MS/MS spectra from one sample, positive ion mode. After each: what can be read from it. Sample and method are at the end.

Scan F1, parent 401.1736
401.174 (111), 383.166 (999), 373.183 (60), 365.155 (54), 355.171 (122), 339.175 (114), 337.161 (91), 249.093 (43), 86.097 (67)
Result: Neutral losses: H2O to 383.166, CH2O2 to 355.171. Formula candidates: C18H29N2O6S+ (92% of fragment height). Top candidate: [M+H]+ of C18H28N2O6S. Under C18H29N2O6S+: main product ions: 383.166 C18H27N2O5S+, 365.155 C18H25N2O4S+, 355.171 C17H27N2O4S+, 339.175 C17H27N2O3S+, 337.161 C17H25N2O3S+, 249.093 C17H13O2+, 86.097 C5H12N+. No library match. RT = 9.4 min

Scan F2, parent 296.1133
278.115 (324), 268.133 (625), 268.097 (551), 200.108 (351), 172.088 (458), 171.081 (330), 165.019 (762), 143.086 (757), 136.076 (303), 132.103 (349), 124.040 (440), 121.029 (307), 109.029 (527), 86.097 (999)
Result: Likely formula C14H17NO6 ([M+H]+, ion C14H18NO6+). RT = 9.4 min.
Fragment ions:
200.108 C13H14NO+
172.088 C12H12O+•
171.081 C12H11O+
165.019 C8H5O4+
143.086 C11H11+
136.076 C8H10NO+
132.103 C6H14NO2+
124.040 C6H6NO2+
121.029 C7H5O2+
109.029 C6H5O2+
86.097 C5H12N+

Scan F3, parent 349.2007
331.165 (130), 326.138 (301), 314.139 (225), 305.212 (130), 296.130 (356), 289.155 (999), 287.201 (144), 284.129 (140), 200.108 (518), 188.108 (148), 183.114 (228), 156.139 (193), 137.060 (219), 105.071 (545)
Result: Neutral losses: CO2 to 305.212. Fragments with one fitting formula: 156.139 C9H18NO+, 105.071 C8H9+. No confident formula. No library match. RT = 9.4 min

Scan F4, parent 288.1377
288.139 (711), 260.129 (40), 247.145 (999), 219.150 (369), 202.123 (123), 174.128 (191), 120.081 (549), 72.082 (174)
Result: Fragments with one fitting formula: 174.128 C12H16N+, 120.081 C8H10N+, 72.082 C4H10N+. Often a marker: 120.081 (phenylalanine immonium); isomers are possible. No confident formula. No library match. RT = 9.4 min

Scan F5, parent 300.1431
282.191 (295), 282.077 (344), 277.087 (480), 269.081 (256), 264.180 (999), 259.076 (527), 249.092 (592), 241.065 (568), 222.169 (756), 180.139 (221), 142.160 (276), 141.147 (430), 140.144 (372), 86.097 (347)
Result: Fragments with one fitting formula: 142.160 C9H20N+, 140.144 C9H18N+, 86.097 C5H12N+. Often a marker: 86.097 (leucine or isoleucine immonium); isomers are possible. No confident formula. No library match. RT = 9.4 min

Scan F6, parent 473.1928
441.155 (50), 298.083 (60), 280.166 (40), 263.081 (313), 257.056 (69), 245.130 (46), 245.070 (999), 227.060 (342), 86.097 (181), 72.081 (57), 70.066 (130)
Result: Fragments with one fitting formula: 86.097 C5H12N+, 72.081 C4H10N+, 70.066 C4H8N+. Often a marker: 86.097 (leucine or isoleucine immonium); isomers are possible. No confident formula. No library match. RT = 9.4 min

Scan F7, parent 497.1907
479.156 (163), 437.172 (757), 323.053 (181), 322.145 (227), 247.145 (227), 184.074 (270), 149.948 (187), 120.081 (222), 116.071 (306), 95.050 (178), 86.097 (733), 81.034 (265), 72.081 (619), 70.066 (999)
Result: Neutral losses: C2H4O2 to 437.172. Fragments with one fitting formula: 120.081 C8H10N+, 116.071 C5H10NO2+, 86.097 C5H12N+, 81.034 C5H5O+, 72.081 C4H10N+, 70.066 C4H8N+. Often a marker: 120.081 (phenylalanine immonium), 70.066 (proline immonium); isomers are possible. No confident formula. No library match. RT = 9.4 min

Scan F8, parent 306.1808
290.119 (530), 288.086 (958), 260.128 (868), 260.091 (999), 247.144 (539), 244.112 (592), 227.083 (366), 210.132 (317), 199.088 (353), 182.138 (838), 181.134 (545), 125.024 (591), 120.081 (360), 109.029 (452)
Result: Tentative composition C16H24N3O3+. This ion alone may not settle the call. RT = 9.4 min

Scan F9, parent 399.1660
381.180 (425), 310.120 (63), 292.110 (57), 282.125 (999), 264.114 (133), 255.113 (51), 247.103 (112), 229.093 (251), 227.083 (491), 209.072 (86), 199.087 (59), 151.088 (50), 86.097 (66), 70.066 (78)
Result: Likely formula C20H22N4O5 ([M+H]+, ion C20H23N4O5+). RT = 9.4 min.
Fragment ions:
310.120 C17H16N3O3+
292.110 C17H14N3O2+
282.125 C16H16N3O2+
264.114 C16H14N3O+
229.093 C8H13N4O4+
227.083 C13H11N2O2+
209.072 C13H9N2O+
199.087 C12H11N2O+
151.088 C8H11N2O+
86.097 C5H12N+
70.066 C4H8N+

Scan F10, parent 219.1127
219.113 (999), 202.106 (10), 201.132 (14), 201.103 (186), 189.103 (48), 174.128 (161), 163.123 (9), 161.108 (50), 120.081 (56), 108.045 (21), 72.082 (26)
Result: Likely formula C12H14N2O2 ([M+H]+, ion C12H15N2O2+). RT = 9.4 min.
Fragment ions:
219.113 C12H15N2O2+ (precursor)
201.103 C12H13N2O+
189.103 C11H13N2O+
163.123 C10H15N2+
161.108 C10H13N2+
120.081 C8H10N+
108.045 C6H6NO+
72.082 C4H10N+

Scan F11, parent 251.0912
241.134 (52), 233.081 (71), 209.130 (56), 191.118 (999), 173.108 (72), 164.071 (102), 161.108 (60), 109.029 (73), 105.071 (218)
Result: Composition C13H15O5+; not identified further. This ion alone may not settle the call. RT = 9.4 min

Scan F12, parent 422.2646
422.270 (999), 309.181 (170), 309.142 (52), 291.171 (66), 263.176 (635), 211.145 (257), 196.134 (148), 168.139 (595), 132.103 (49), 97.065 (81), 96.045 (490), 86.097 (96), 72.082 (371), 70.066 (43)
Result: Formula candidates: C22H36N3O5+ (88% of fragment height). Top candidate: [M+H]+ of C22H35N3O5. Under C22H36N3O5+: main product ions: 309.181 C16H25N2O4+, 291.171 C16H23N2O3+, 263.176 C15H23N2O2+, 211.145 C11H19N2O2+, 196.134 C11H18NO2+, 168.139 C10H18NO+, 132.103 C6H14NO2+, 97.065 C6H9O+, 96.045 C5H6NO+, 86.097 C5H12N+, 72.082 C4H10N+, 70.066 C4H8N+. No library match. RT = 9.4 min

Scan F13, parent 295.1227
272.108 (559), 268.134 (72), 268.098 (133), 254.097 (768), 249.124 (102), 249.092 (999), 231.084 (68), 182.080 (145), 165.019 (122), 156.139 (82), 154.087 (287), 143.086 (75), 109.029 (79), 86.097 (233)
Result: Fragments with one fitting formula: 156.139 C9H18NO+, 154.087 C8H12NO2+, 143.086 C11H11+, 109.029 C6H5O2+, 86.097 C5H12N+. Often a marker: 86.097 (leucine or isoleucine immonium); isomers are possible. No confident formula. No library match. RT = 9.4 min

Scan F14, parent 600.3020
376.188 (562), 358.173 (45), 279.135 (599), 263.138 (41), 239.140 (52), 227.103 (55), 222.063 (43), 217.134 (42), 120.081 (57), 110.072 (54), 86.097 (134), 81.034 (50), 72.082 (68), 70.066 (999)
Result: Tentative composition C30H42N5O8+. The call may need more than this one scan. RT = 9.4 min.
Fragment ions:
376.188 C19H26N3O5+
358.173 C14H24N5O6+
279.135 C14H19N2O4+
239.140 C12H19N2O3+
227.103 C10H15N2O4+
222.063 C8H8N5O3+
217.134 C13H17N2O+
120.081 C8H10N+
110.072 C5H8N3+
86.097 C5H12N+
81.034 C5H5O+
72.082 C4H10N+
70.066 C4H8N+

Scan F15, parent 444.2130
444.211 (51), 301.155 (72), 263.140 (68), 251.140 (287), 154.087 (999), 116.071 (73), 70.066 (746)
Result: Formula candidates: C23H30N3O6+ (96% of fragment height). Top candidate: [M+H]+ of C23H29N3O6. Under C23H30N3O6+: fragments: 301.155 C17H21N2O3+, 263.140 C14H19N2O3+, 251.140 C13H19N2O3+, 154.087 C8H12NO2+, 116.071 C5H10NO2+, 70.066 C4H8N+. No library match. RT = 9.4 min

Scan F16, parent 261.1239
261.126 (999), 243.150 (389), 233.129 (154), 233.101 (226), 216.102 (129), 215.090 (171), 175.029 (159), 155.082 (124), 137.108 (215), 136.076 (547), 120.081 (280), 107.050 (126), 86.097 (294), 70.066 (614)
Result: [M+H]+ of C14H16N2O3; a weak lead is cyclo(tyrosyl-prolyl), O=C1NC(Cc2ccc(O)cc2)C(=O)N2CCCC12 or something close to it. RT = 9.4 min.
Fragment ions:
261.126 C14H17N2O3+ (precursor)
233.129 C13H17N2O2+
216.102 C13H14NO2+
155.082 C7H11N2O2+
137.108 C8H13N2+
136.076 C8H10NO+
120.081 C8H10N+
107.050 C7H7O+
86.097 C5H12N+
70.066 C4H8N+
Ranked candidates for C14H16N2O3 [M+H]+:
cyclo(tyrosyl-prolyl), O=C1NC(Cc2ccc(O)cc2)C(=O)N2CCCC12 (0.28)
something else (0.72)

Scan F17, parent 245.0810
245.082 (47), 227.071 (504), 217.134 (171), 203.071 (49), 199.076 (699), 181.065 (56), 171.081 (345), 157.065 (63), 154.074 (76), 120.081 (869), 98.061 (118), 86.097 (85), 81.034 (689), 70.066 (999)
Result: Neutral losses: H2O to 227.071, CH2O2 to 199.076, C2H2O3 to 171.081. Fragments with one fitting formula: 98.061 C5H8NO+, 86.097 C5H12N+, 81.034 C5H5O+, 70.066 C4H8N+. Often a marker: 70.066 (proline immonium); isomers are possible. No confident formula. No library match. RT = 9.4 min

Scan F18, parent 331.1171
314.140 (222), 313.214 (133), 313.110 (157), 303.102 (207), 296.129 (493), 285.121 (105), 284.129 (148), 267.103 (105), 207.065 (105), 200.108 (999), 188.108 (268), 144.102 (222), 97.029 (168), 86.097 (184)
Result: Reads as calcium adduct ion (CaC13H22N3O3Na+). RT = 9.4 min

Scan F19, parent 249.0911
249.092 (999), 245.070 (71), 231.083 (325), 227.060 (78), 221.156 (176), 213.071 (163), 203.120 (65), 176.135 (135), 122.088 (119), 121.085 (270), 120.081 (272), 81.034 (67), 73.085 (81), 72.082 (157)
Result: Neutral losses: 2 H2O to 213.071. Fragments with one fitting formula: 120.081 C8H10N+, 81.034 C5H5O+, 72.082 C4H10N+. Often a marker: 120.081 (phenylalanine immonium); isomers are possible. No confident formula. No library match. RT = 9.4 min

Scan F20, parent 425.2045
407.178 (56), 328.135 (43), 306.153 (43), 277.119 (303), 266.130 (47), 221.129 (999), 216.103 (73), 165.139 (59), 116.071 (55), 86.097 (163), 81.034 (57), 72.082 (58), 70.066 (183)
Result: Fragments with one fitting formula: 165.139 C10H17N2+, 116.071 C5H10NO2+, 86.097 C5H12N+, 81.034 C5H5O+, 72.082 C4H10N+, 70.066 C4H8N+. Often a marker: 86.097 (leucine or isoleucine immonium), 70.066 (proline immonium); isomers are possible. No confident formula. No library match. RT = 9.4 min

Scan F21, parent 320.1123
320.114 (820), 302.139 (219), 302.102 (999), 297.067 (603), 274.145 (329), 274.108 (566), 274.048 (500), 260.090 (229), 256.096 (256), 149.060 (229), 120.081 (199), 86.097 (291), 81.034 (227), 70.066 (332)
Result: Likely formula C16H17NO6 ([M+H]+, ion C16H18NO6+). RT = 9.4 min

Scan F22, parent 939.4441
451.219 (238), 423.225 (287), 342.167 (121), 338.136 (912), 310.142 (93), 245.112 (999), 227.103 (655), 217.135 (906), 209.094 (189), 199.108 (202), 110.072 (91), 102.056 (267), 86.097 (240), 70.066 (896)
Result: Fragments with one fitting formula: 110.072 C5H8N3+, 102.056 C4H8NO2+, 86.097 C5H12N+, 70.066 C4H8N+. Often a marker: 86.097 (leucine or isoleucine immonium), 70.066 (proline immonium); isomers are possible. No confident formula. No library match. RT = 9.4 min

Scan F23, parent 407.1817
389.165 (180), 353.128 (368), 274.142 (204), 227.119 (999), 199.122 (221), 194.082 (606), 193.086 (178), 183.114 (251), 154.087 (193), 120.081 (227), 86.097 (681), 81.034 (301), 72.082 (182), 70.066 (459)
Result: Neutral losses: C6H12O6 to 227.119. Fragments with one fitting formula: 120.081 C8H10N+, 86.097 C5H12N+, 81.034 C5H5O+, 72.082 C4H10N+, 70.066 C4H8N+. Often a marker: 120.081 (phenylalanine immonium), 86.097 (leucine or isoleucine immonium), 70.066 (proline immonium); isomers are possible. No confident formula. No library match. RT = 9.4 min

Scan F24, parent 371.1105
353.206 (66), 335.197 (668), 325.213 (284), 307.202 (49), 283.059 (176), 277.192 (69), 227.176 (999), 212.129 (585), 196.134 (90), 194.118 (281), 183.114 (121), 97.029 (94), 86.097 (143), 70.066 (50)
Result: Fragments with one fitting formula: 97.029 C5H5O2+, 86.097 C5H12N+, 70.066 C4H8N+. No confident formula. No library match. RT = 9.4 min

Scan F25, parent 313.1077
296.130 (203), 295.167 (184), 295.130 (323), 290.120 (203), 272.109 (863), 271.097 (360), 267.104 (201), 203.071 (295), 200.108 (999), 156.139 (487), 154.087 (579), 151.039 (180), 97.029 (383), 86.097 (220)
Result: Neutral losses: CH2O2 to 267.104. Fragments with one fitting formula: 156.139 C9H18NO+, 154.087 C8H12NO2+, 97.029 C5H5O2+, 86.097 C5H12N+. Often a marker: 86.097 (leucine or isoleucine immonium); isomers are possible. No confident formula. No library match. RT = 9.4 min

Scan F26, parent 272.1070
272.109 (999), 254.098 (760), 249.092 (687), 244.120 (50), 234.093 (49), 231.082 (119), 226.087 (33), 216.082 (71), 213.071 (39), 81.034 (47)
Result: Neutral losses: H2O to 254.098. Fragments with one fitting formula: 81.034 C5H5O+. No confident formula. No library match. RT = 9.4 min

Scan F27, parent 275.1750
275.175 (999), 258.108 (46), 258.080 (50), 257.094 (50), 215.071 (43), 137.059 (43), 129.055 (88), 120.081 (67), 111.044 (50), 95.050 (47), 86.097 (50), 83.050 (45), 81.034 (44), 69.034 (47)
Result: Fragments with one fitting formula: 120.081 C8H10N+, 111.044 C6H7O2+, 95.050 C6H7O+, 86.097 C5H12N+, 83.050 C5H7O+, 81.034 C5H5O+, 69.034 C4H5O+. Often a marker: 120.081 (phenylalanine immonium), 86.097 (leucine or isoleucine immonium); isomers are possible. No confident formula. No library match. RT = 9.4 min

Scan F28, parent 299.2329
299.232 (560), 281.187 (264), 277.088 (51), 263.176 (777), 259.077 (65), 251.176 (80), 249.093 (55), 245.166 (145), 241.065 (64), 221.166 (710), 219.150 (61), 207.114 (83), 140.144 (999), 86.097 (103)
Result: Fragments with one fitting formula: 140.144 C9H18N+, 86.097 C5H12N+. No confident formula. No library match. RT = 9.4 min

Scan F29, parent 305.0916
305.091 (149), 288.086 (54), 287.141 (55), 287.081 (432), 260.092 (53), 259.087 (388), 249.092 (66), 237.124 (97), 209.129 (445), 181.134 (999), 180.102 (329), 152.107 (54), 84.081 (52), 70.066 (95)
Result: Tentative composition C18H13N2O3+. A better scan would help confirm this. Some main peaks are unassigned, so the spectrum may be mixed. RT = 9.4 min

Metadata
Source given for the study: cereal vinegar sediment (food)
Acquired on: Q Exactive HF-X
Method: positive mode, HSS T3, Q Exactive HF-X
Extract: 80% methanol
Material: cereal vinegar sediment
Project: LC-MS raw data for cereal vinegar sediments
